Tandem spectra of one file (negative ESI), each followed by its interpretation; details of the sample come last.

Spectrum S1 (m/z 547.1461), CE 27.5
59.014 549 C2H3O2-
137.025 22
145.030 58 C9H5O2-
152.011 35
171.045 66 C11H7O2-
239.035 504
240.040 24
267.030 999
268.038 282 C15H8O5-•
269.044 34
282.054 822 C16H10O5-•
283.062 315 C16H11O5-
293.045 26
295.062 78 C17H11O5-
325.071 34
487.125 609 C24H23O11-
488.131 23
547.140 28 C26H27O13- precursor
ID: Likely Acetylglycitin, COc1cc2c(=O)c(-c3ccc(O)cc3)coc2cc1OC1OC(COC(C)=O)C(O)C(O)C1O or a close isomer (C24H24O11, [M+CH3COO]-). Likely class: Isoflavonoids. Confidence 0.76.
Possible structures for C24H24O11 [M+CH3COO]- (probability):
Acetylglycitin, COc1cc2c(=O)c(-c3ccc(O)cc3)coc2cc1OC1OC(COC(C)=O)C(O)C(O)C1O, p=13%
none of these, p=87%

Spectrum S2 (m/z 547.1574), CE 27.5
59.014 148 C2H3O2-
71.014 177 C3H3O2-
83.014 44 C4H3O2-
87.009 308 C3H3O3-
111.009 75 C5H3O3-
115.004 548 C4H3O4-
139.004 150
157.014 262 C6H5O5-
175.025 999 C6H7O6-
280.086 27
295.109 89 C17H15N2O3-
327.135 30
339.099 49 C18H15N2O5-
371.125 103 C19H19N2O6-
401.137 26
429.131 54 C21H21N2O8-
467.145 63
485.155 70 C24H25N2O9-
ID: Ion formula probably C25H27N2O12-. Confidence 0.71.

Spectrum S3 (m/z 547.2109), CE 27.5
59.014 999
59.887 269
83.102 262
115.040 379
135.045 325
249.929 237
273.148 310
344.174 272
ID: Small ions: 115.040 C5H7O3-, 59.014 C2H3O2-. No formula scored well. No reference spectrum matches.

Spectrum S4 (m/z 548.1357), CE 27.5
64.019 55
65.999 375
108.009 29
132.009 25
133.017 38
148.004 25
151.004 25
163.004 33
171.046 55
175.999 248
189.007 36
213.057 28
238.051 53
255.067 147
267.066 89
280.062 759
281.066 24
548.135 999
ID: Ranked ion formulas (unconfirmed): C32H22NO8- (97% of fragment height). Top candidate: [M-H]- of C32H23NO8. Assuming C32H22NO8-: fragment formulas: 280.062 C16H10NO4-, 267.066 C16H11O4-, 255.067 C15H11O4-, 238.051 C14H8NO3-, 171.046 C11H7O2-, 65.999 C3NO-, 64.019 C4H2N-. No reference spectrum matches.

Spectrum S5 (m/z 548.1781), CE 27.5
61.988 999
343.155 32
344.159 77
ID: No formula scored well. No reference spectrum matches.

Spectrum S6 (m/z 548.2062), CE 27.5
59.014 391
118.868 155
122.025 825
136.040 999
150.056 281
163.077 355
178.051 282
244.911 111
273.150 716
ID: Ranked ion formulas (unconfirmed): C27H35NO9P- (87% of fragment height). Top candidate: [M-H]- of C27H36NO9P. Assuming C27H35NO9P-: fragment formulas: 273.150 C17H21O3-, 178.051 C9H8NO3-, 163.077 C10H11O2-, 150.056 C8H8NO2-, 136.040 C7H6NO2-, 122.025 C6H4NO2-, 59.014 C2H3O2-. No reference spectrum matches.

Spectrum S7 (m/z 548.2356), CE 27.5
59.014 505 C2H3O2-
61.988 999
71.014 56 C3H3O2-
78.959 28
85.030 32
89.024 39
101.025 36
113.025 34
119.050 74 C8H7O-
135.046 36
257.042 27
311.128 36
312.132 36
333.673 24
343.155 257
344.159 530
416.925 26
489.347 28
ID: Ion formula probably C24H38NO13-. Confidence 0.57.

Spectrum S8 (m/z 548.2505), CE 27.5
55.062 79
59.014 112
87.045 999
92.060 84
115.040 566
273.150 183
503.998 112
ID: Ranked ion formulas (unconfirmed): C28H38NO10- (74% of fragment height). Assuming C28H38NO10-: peaks explained: 273.150 C17H21O3-, 115.040 C5H7O3-, 87.045 C4H7O2-, 59.014 C2H3O2-. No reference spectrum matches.

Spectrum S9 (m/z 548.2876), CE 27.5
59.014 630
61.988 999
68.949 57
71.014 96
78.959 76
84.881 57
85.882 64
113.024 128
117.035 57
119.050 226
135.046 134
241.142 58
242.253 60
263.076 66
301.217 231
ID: Small ions: 113.024 C5H5O3-, 71.014 C3H3O2-, 59.014 C2H3O2-. No formula scored well. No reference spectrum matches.

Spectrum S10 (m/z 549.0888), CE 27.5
59.014 32
60.993 171 CHO3-
88.988 999 C2HO4-
113.025 41 C5H5O3-
137.025 23
268.037 45
271.170 32
283.061 37
329.177 37
345.171 158
ID: Ion formula probably C24H21O15-. Confidence 0.80.

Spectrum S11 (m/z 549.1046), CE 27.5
121.030 999 C7H5O2-
165.020 534 C8H5O4-
181.066 24
197.061 22
417.096 20
549.105 258 C28H21O12- precursor
ID: [M-H]- of C28H22O12; a weak lead is O=C(O)c1ccc(C(=O)OCCOC(=O)c2ccc(C(=O)OCCOC(=O)c3ccc(C(=O)O)cc3)cc2)cc1 or something close to it. Confidence 0.50.
Possible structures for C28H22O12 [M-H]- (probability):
O=C(O)c1ccc(C(=O)OCCOC(=O)c2ccc(C(=O)OCCOC(=O)c3ccc(C(=O)O)cc3)cc2)cc1, p=38%
none of these, p=62%

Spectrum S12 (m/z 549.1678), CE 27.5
57.035 48 C3H5O-
59.014 36
71.014 36
75.009 298 C2H3O3-
85.030 225 C4H5O2-
95.014 33
113.025 65 C5H5O3-
129.019 22
145.051 25
147.030 22
189.041 50 C7H9O6-
207.051 999 C7H11O7-
208.056 20
ID: Ion formula probably C19H33O18-. Confidence 0.58.

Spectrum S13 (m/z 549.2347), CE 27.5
59.014 199 C2H3O2-
69.078 25
71.014 34
85.030 20
113.025 24
189.056 20
271.134 542 C17H19O3-
272.137 20
297.150 106 C19H21O3-
313.145 33
315.160 466 C19H23O4-
316.163 22
345.171 999 C20H25O5-
346.175 53
489.343 80
507.355 47
549.235 426 C28H37O11- precursor
ID: Ion formula probably C28H37O11-. Confidence 0.86.

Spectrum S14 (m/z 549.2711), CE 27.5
59.014 999 C2H3O2-
71.050 71 C4H7O-
87.045 275 C4H7O2-
97.030 36
113.061 25
115.040 199 C5H7O3-
117.056 492 C5H9O3-
139.040 129 C7H7O3-
197.082 58 C10H13O4-
331.192 41 C20H27O4-
419.245 21
489.247 33
ID: Ion formula probably C29H41O10-. Confidence 0.88.

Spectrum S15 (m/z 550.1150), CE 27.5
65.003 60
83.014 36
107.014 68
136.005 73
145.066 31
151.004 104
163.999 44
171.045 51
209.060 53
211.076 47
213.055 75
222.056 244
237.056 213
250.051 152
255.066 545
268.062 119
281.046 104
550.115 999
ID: Ranked ion formulas (unconfirmed): C31H20NO9- (100% of fragment height). Top candidate: [M-H]- of C31H21NO9. Assuming C31H20NO9-: peaks explained: 281.046 C16H9O5-, 268.062 C15H10NO4-, 255.066 C15H11O4-, 250.051 C15H8NO3-, 237.056 C15H9O3-, 222.056 C14H8NO2-, 213.055 C13H9O3-, 211.076 C14H11O2-, 209.060 C14H9O2-, 171.045 C11H7O2-, 145.066 C10H9O-, 83.014 C4H3O2-, 65.003 C4HO-. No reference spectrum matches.

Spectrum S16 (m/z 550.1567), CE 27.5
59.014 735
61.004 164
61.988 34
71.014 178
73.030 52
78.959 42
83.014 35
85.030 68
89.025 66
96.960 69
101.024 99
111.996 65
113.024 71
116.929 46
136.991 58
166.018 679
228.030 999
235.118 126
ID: Ion formula probably C25H28NO13-.

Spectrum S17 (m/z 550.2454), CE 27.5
87.045 30
115.040 999 C5H7O3-
122.025 518 C6H4NO2-
136.041 212 C7H6NO2-
150.056 98 C8H8NO2-
195.066 76 C10H11O4-
427.213 26
434.198 39
550.245 73 C31H36NO8- precursor
ID: Ion formula probably C31H36NO8-. Confidence 0.63.
Possible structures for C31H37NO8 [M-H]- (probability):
CC1=CCCC2C1(C)C(OC(=O)C(=O)C(C)C)C(OC(=O)c1cccnc1)C(C)(O)C2(C)C=CC1=CC(=O)OC1, p=12%
none of these, p=88%

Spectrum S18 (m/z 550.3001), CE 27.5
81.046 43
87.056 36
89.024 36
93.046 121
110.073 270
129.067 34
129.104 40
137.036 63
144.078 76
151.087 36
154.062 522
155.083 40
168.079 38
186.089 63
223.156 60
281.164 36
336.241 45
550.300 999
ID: Small ions: 155.083 C7H11N2O2-, 154.062 C6H8N3O2-, 144.078 C5H10N3O2-, 129.104 C6H13N2O-, 129.067 C5H9N2O2-, 110.073 C5H8N3-, 93.046 C5H5N2-, 89.024 C3H5O3-, 87.056 C3H7N2O-, 81.046 C4H5N2-. No formula scored well. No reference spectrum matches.

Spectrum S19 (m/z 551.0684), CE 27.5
59.014 719 C2H3O2-
71.014 539 C3H3O2-
73.030 223 C3H5O2-
85.030 240 C4H5O2-
89.025 199 C3H5O3-
101.025 439 C4H5O3-
113.024 243 C5H5O3-
119.035 81 C4H7O4-
161.025 82 C9H5O3-
161.046 226 C6H9O5-
167.035 172 C8H7O4-
285.041 999 C15H9O6-
351.216 118
461.073 514 C21H17O12-
507.281 126
513.271 675
514.274 177
515.278 98
ID: Ion formula probably C23H19O16-. Confidence 0.71.

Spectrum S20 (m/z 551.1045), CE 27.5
59.014 111 C2H3O2-
60.993 150 CHO3-
69.052 142
71.014 42 C3H3O2-
88.988 999 C2HO4-
188.048 59
215.070 40
271.135 136 C17H19O3-
285.077 59 C16H13O5-
285.150 61
285.186 190
303.160 79
315.160 75
329.176 390
465.211 55
491.230 65
507.221 113
509.242 73
ID: Ion formula probably C24H23O15-. Confidence 0.86.

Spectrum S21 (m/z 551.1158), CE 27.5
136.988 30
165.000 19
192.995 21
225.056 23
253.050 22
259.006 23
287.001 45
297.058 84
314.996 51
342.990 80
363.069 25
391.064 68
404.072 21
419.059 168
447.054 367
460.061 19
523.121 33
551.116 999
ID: Ranked ion formulas (unconfirmed): C23H23N2O14- (93% of fragment height). Top candidate: [M-H]- of C23H24N2O14. Assuming C23H23N2O14-: main product ions: 523.121 C22H23N2O13-, 447.054 C15H15N2O14-, 419.059 C14H15N2O13-, 391.064 C13H15N2O12-, 363.069 C12H15N2O11-, 342.990 C7H7N2O14-, 314.996 C6H7N2O13-, 297.058 C8H13N2O10-, 287.001 C5H7N2O12-, 259.006 C4H7N2O11-, 253.050 C15H9O4-, 225.056 C14H9O3-. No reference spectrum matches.

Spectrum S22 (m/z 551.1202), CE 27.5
87.009 999 C3H3O3-
111.009 20
112.988 45 C4HO4-
124.017 29
130.999 20
136.988 22
139.004 25
152.012 25
164.983 21
225.056 24
235.061 67 C12H11O5-
243.066 111 C14H11O4-
253.051 24
267.066 21
269.046 60 C15H9O5-
271.061 377 C15H11O5-
297.077 50 C17H13O5-
341.066 52 C18H13O7-
ID: Likely formula C28H24O12 ([M-H]-, ion C28H23O12-). Confidence 0.90.

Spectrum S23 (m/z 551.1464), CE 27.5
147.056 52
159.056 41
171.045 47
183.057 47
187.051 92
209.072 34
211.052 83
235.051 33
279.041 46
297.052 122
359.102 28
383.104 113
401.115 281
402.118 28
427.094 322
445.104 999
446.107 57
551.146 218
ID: Ranked ion formulas (unconfirmed): C31H23N2O8- (96% of fragment height). Top candidate: [M-H]- of C31H24N2O8. Assuming C31H23N2O8-: fragments: 445.104 C24H17N2O7-, 427.094 C24H15N2O6-, 401.115 C23H17N2O5-, 383.104 C23H15N2O4-, 297.052 C15H9N2O5-, 211.052 C12H7N2O2-, 187.051 C10H7N2O2-, 183.057 C11H7N2O-, 171.045 C11H7O2-, 159.056 C9H7N2O-, 147.056 C8H7N2O-. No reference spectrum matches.

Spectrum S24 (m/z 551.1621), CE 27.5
60.993 155 CHO3-
88.988 999 C2HO4-
ID: Ion formula probably C22H31O16-. Confidence 0.54.

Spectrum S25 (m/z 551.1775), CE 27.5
59.014 25
71.014 24
91.019 105
108.022 74
123.045 316 C7H7O2-
152.012 39
167.035 999 C8H7O4-
ID: [M-H]- of C26H32O13; a weak lead is COc1cc(C(=O)OCC2(O)COC(OC3C(OCc4ccccc4)OC(CO)C(O)C3O)C2O)ccc1O or something close to it. Likely class: Tannins. Confidence 0.51.
Possible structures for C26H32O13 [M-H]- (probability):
COc1cc(C(=O)OCC2(O)COC(OC3C(OCc4ccccc4)OC(CO)C(O)C3O)C2O)ccc1O, p=39%
none of these, p=61%

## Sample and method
Study organism: Scutellaria barbata
Instrument: Q Exactive
Dataset: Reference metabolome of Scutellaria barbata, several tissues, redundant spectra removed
